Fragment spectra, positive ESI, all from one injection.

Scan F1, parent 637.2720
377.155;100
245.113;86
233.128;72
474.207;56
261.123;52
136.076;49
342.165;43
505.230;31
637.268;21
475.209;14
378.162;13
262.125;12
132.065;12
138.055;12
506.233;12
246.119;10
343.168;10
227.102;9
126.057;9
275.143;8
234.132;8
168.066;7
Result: Likely formula C29H40N4O12 ([M+H]+, ion C29H41N4O12+). Confidence 0.74. Eluted at 2.8 min.
Fragment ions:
132.065 C5H10NO3+
136.076 C8H10NO+
138.055 C7H8NO2+
168.066 C8H10NO3+
233.128 C13H17N2O2+
245.113 C10H17N2O5+
261.123 C14H17N2O3+
275.143 C20H19O+
342.165 C15H24N3O6+
377.155 C15H25N2O9+
474.207 C20H32N3O10+
505.230 C24H33N4O8+
637.268 C29H41N4O12+ precursor

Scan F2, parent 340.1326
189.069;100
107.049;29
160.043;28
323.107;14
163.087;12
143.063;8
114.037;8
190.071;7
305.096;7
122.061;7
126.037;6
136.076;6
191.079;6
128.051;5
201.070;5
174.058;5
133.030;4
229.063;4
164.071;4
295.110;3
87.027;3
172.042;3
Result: Tentative composition C15H22N3O4S+. Likely class: Carboxylic acids and derivatives. Confidence 0.89. Eluted at 2.8 min.
Fragment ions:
107.049 C7H7O+
114.037 C5H8NS+
122.061 C7H8NO+
126.037 C6H8NS+
136.076 C8H10NO+
143.063 C6H11N2S+
160.043 C6H10NO2S+
163.087 C9H11N2O+
174.058 C7H12NO2S+
189.069 C7H13N2O2S+
229.063 C9H13N2O3S+
305.096 C15H17N2O3S+ (loss of H2O + NH3)
323.107 C15H19N2O4S+ (loss of NH3)

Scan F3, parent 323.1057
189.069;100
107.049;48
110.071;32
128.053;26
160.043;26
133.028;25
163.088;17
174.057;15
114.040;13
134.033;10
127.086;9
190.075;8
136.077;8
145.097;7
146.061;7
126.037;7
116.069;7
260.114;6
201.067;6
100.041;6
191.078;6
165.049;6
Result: Tentative composition C15H19N2O4S+. Confidence 0.65. Eluted at 2.9 min.
Fragment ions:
107.049 C7H7O+
126.037 C6H8NS+
128.053 C6H10NS+
133.028 C8H5O2+
145.097 C6H13N2O2+
146.061 C9H8NO+
160.043 C6H10NO2S+
165.049 C8H9N2S+
189.069 C7H13N2O2S+

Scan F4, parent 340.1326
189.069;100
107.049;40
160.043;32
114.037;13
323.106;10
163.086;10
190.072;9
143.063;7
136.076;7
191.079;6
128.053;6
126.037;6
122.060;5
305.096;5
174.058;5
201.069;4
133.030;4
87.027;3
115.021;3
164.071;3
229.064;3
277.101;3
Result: [M+H]+ of C15H21N3O4S; best candidate, uncertain: CC1(C)SC(CNC(=O)C(N)c2ccc(O)cc2)NC1C(=O)O. Likely class: Carboxylic acids and derivatives. Confidence 0.63. Eluted at 2.9 min.
Fragment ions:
107.049 C7H7O+
114.037 C5H8NS+
122.060 C7H8NO+
126.037 C6H8NS+
128.053 C6H10NS+
136.076 C8H10NO+
143.063 C6H11N2S+
160.043 C6H10NO2S+
163.086 C9H11N2O+
174.058 C7H12NO2S+
189.069 C7H13N2O2S+
201.069 C8H13N2O2S+
305.096 C15H17N2O3S+ (loss of H2O + NH3)
323.106 C15H19N2O4S+ (loss of NH3)
Chance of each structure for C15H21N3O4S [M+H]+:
CC1(C)SC(CNC(=O)C(N)c2ccc(O)cc2)NC1C(=O)O (0.63)
something else (0.37)

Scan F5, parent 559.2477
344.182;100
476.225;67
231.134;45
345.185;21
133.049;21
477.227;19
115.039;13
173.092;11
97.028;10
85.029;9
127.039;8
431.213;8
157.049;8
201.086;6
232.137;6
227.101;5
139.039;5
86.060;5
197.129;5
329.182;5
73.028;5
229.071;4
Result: Fragments with one fitting formula: 173.092 C7H13N2O3+, 127.039 C6H7O3+, 115.039 C5H7O3+, 97.028 C5H5O2+, 85.029 C4H5O2+. Ranked ion formulas (unconfirmed): C29H39N2O7S+ 0.13. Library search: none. Eluted at 2.9 min.

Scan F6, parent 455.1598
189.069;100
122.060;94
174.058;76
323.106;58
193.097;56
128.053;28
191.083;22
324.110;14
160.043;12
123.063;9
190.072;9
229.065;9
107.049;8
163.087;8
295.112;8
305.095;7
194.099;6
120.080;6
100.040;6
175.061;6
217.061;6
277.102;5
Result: Likely formula C19H26N4O7S ([M+H]+, ion C19H27N4O7S+). Confidence 0.82. Eluted at 2.9 min.
Fragment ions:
100.040 C4H6NO2+
107.049 C7H7O+
120.080 C8H10N+
122.060 C7H8NO+
128.053 C6H10NS+
160.043 C6H10NO2S+
163.087 C9H11N2O+
174.058 C7H12NO2S+
193.097 C10H13N2O2+
217.061 C11H9N2O3+
277.102 C10H17N2O7+
295.112 C14H19N2O3S+
305.095 C15H17N2O3S+
323.106 C15H19N2O4S+
Chance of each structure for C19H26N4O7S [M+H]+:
CC(N)C(=O)NC(C(=O)NC(C(=O)O)C1NC(C(=O)O)C(C)(C)S1)c1ccc(O)cc1 (in silico) (0.10)
something else (0.90)

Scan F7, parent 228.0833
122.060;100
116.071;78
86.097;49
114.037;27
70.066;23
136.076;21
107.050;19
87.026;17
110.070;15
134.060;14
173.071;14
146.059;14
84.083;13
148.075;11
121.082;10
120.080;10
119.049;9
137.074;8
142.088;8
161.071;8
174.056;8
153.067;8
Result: Fragments with one fitting formula: 116.071 C5H10NO2+, 86.097 C5H12N+. No confident formula. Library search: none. Eluted at 3.0 min.

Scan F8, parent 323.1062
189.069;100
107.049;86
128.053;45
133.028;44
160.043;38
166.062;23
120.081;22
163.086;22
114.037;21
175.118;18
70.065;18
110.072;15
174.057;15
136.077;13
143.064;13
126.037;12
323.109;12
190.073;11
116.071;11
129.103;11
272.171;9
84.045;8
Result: Tentative composition C15H19N2O4S+. Confidence 0.65. Eluted at 3.0 min.
Fragment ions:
70.065 C4H8N+
84.045 C4H6NO+
107.049 C7H7O+
114.037 C5H8NS+
116.071 C5H10NO2+
120.081 C8H10N+
126.037 C6H8NS+
128.053 C6H10NS+
129.103 C6H13N2O+
133.028 C8H5O2+
143.064 C6H11N2S+
160.043 C6H10NO2S+
163.086 C9H11N2O+
166.062 C9H10O3+•
174.057 C7H12NO2S+
189.069 C7H13N2O2S+
323.109 C15H19N2O4S+ precursor

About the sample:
Species: Acinonyx jubatus
MS platform: maXis
Preparation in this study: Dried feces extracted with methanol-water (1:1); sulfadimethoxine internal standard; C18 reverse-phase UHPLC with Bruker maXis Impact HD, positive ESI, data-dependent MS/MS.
Sample: treatment: original diet (Special Beef); material: feces; method: C18 positive ESI maXis; health: healthy
Title: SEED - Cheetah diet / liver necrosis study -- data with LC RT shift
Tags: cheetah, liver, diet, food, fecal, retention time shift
